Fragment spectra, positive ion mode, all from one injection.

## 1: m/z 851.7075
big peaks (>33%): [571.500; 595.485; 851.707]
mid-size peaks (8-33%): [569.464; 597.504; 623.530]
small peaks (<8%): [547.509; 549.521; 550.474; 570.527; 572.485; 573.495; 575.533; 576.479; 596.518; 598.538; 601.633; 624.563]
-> Ion formula C53H96NaO6+; adduct and structure open. A better scan would help confirm this. It comes off at 27.1 min.

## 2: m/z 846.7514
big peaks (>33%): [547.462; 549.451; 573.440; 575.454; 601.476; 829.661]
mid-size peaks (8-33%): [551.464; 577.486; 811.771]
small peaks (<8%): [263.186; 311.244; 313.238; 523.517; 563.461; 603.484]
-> Ion formula C53H100NO6+; adduct and structure open. A better scan would help confirm this. It comes off at 27.2 min.

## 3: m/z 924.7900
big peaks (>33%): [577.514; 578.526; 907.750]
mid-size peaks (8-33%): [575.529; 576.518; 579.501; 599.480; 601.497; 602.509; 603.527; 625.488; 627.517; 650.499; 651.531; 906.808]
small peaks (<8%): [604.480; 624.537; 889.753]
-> Ion formula C59H104NO6+; adduct and structure open. What was isolated is the M+2 isotope of that ion. It comes off at 27.3 min.

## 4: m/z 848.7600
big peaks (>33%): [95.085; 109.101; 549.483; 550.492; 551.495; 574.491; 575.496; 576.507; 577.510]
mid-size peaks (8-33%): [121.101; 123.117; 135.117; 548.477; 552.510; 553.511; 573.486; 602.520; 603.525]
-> Ion formula C53H100NO6+; adduct and structure open. What was isolated is the M+2 isotope of that ion. It comes off at 27.3 min.

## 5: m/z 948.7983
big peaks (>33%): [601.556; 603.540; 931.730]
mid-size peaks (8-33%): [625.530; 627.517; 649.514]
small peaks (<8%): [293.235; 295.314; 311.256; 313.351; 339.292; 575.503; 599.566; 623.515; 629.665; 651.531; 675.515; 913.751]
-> Ion formula C61H106NO6+; adduct and structure open. It comes off at 27.3 min.

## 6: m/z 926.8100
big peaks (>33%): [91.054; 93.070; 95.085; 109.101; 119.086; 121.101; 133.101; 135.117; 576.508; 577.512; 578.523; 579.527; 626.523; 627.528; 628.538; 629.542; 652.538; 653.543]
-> Ion formula C59H106NO6+; adduct and structure open. What was isolated is the M+2 isotope of that ion. It comes off at 27.4 min.

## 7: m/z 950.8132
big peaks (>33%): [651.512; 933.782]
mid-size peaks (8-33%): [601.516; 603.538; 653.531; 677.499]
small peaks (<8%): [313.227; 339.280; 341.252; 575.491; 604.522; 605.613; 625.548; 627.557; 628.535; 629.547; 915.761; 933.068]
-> Ion formula probably C61H108NO6+. It comes off at 27.5 min.

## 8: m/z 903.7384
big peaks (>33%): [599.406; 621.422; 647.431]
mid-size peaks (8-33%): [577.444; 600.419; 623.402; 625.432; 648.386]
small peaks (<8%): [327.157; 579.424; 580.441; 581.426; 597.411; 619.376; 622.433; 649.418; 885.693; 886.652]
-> Ion formula C57H100NaO6+; adduct and structure open. A better scan would help confirm this. Much of the strong signal is not assigned to this ion. It comes off at 27.5 min.

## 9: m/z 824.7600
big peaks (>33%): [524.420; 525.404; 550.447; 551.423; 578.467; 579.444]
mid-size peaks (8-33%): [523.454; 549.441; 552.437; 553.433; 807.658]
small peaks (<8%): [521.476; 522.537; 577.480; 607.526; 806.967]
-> Ion formula probably C51H100NO6+. What was isolated is the M+2 isotope of that ion. It comes off at 27.6 min.

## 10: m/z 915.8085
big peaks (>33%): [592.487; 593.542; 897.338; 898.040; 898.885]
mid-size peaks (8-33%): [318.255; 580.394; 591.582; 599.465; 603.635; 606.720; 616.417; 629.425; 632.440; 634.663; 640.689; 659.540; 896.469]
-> Ion formula probably C57H107N2O6+. Another ion of the same compound would help confirm this. It comes off at 27.6 min.

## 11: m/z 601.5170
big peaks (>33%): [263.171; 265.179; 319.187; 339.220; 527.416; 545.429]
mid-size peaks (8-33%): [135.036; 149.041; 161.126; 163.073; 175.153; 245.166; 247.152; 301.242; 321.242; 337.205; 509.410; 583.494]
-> Ion formula probably C39H69O4+. A better scan would help confirm this. Much of the strong signal is not assigned to this ion. It comes off at 27.7 min.

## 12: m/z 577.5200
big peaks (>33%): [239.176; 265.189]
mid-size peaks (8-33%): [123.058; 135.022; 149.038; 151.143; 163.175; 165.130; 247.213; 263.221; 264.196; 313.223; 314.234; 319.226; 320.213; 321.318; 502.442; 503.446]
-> Ion formula C37H69O4+; adduct and structure open. A better scan would help confirm this. Much of the strong signal is not assigned to this ion. It comes off at 27.7 min.

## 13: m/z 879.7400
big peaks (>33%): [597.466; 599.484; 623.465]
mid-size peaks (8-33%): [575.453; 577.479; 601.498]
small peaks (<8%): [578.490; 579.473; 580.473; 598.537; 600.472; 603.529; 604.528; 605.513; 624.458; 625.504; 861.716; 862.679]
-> Ion formula C55H100NaO6+; adduct and structure open. A better scan would help confirm this. It comes off at 27.7 min.

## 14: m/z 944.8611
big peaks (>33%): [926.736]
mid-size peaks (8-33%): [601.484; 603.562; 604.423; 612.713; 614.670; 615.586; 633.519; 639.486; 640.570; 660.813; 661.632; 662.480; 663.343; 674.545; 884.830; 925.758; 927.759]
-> Ion formula probably C60H114NO6+. It comes off at 27.7 min.

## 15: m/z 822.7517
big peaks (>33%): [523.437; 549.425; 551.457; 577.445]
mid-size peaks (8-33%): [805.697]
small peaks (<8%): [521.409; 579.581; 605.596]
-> Ion formula probably C51H100NO6+. Much of the strong signal is not assigned to this ion. It comes off at 27.7 min.

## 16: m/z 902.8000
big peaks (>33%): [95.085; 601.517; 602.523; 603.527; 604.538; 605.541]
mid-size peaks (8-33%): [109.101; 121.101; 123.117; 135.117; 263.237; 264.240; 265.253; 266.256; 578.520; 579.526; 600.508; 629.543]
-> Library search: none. Formula: undetermined. By mass alone: 135.117 C10H15+, 123.117 C9H15+, 121.101 C9H13+, 109.101 C8H13+, 95.085 C7H11+. It comes off at 27.8 min.

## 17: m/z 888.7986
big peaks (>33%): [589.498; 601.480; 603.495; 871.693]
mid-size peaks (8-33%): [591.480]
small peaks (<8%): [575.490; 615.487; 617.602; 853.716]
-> Ion formula probably C56H106NO6+. A better scan would help confirm this. Much of the strong signal is not assigned to this ion. It comes off at 27.8 min.

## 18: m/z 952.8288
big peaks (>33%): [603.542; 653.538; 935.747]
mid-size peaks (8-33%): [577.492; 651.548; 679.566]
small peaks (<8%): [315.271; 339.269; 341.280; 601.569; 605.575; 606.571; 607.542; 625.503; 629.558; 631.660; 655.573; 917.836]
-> Ion formula probably C61H110NO6+. A better scan would help confirm this. It comes off at 27.9 min.

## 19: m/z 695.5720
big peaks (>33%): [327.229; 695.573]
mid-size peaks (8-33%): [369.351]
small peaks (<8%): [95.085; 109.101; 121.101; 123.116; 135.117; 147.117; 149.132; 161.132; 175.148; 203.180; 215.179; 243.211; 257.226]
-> Probably CE 20:4, C47H76O2, as [M+Na]+. It comes off at 28.0 min.

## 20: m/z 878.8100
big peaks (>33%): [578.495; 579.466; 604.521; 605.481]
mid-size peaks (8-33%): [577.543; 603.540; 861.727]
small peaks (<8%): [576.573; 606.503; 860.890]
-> Ion formula probably C55H106NO6+. What was isolated is the M+2 isotope of that ion. It comes off at 28.0 min.

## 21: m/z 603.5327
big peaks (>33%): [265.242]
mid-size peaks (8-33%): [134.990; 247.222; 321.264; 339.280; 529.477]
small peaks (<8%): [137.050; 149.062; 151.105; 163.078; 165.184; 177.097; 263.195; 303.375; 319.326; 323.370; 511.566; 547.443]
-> Ion formula C39H71O4+; adduct and structure open. A better scan would help confirm this. Much of the strong signal is not assigned to this ion. It comes off at 28.1 min.

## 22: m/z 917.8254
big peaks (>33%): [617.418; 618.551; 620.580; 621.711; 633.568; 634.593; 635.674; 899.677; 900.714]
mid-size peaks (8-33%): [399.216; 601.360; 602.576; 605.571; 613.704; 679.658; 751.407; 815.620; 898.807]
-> Ion formula probably C57H109N2O6+. A better scan would help confirm this. It comes off at 28.1 min.

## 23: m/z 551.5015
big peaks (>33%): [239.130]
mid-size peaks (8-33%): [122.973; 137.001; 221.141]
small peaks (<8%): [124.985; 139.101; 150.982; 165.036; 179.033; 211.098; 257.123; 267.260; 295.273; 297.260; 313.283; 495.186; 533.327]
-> Ion formula C35H67O4+; adduct and structure open. A better scan would help confirm this. It comes off at 28.1 min.

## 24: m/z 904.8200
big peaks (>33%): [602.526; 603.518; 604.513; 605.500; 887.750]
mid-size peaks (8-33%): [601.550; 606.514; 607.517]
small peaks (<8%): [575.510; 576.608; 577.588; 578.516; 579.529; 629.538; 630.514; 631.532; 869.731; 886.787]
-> Ion formula probably C57H108NO6+. What was isolated is the M+2 isotope of that ion. It comes off at 28.2 min.

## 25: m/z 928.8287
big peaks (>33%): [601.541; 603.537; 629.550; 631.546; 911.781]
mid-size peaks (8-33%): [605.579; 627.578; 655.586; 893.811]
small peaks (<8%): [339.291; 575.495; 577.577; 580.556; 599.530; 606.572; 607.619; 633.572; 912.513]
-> Ion formula C59H110NO6+; adduct and structure open. It comes off at 28.2 min.

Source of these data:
Mass spectrometer: LTQ Velos ETD
Sample: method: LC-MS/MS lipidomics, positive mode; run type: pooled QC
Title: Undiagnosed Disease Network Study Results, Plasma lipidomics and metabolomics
